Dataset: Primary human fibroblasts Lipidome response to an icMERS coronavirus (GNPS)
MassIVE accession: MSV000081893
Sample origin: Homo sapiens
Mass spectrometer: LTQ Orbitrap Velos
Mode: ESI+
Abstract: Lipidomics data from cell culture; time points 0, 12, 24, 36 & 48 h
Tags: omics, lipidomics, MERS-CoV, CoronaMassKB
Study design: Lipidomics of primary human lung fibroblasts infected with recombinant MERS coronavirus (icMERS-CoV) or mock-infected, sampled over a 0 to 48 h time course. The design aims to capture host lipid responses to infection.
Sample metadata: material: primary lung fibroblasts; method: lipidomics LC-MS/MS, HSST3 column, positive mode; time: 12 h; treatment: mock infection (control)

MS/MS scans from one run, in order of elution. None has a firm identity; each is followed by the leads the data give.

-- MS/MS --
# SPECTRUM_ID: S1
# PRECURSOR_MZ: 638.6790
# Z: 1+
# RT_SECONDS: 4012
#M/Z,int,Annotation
95.085,40,C7H11+
96.089,13,
97.101,30,C7H13+
109.101,35,C8H13+
111.117,14,C8H15+
121.101,9,C9H13+
123.117,16,C9H15+
246.186,14,
268.296,14,
269.170,10,
282.316,21,C19H40N+
283.262,100,C18H35O2+
284.293,18,C18H38NO+
296.293,11,C19H38NO+
296.329,22,C20H42N+
298.310,16,C19H40NO+
300.326,24,C19H42NO+
310.309,40,C20H40NO+
311.294,94,C20H39O2+
324.328,14,
324.363,29,C22H46N+
325.364,36,
328.353,9,
338.342,26,C22H44NO+
352.392,36,C24H50N+
353.396,38,
354.372,10,C23H48NO+
356.389,28,C23H50NO+
366.373,17,
368.391,10,
562.627,15,C39H80N+ loss of C3H8O2
564.571,11,
592.598,13,
602.614,16,
619.692,35,
620.678,26,
Annotation: Ion formula probably C42H88NO2+. This scan alone may not settle the call. (p = 0.69)

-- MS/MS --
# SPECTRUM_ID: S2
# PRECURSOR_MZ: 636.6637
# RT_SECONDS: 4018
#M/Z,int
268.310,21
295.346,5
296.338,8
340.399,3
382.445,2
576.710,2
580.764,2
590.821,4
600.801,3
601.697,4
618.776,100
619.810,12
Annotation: Composition C42H86NO2+; not identified further. This scan alone may not settle the call.

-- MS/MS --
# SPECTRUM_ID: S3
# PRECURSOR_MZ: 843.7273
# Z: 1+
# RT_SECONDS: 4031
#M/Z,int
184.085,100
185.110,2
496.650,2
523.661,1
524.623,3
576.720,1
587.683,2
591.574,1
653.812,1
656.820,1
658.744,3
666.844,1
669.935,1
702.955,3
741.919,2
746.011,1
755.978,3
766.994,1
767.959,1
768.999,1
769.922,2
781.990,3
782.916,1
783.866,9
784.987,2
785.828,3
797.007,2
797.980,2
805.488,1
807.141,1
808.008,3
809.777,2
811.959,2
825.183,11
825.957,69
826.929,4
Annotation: Ion formula probably C49H100N2O6P+. This scan alone may not settle the call. (p = 0.73)
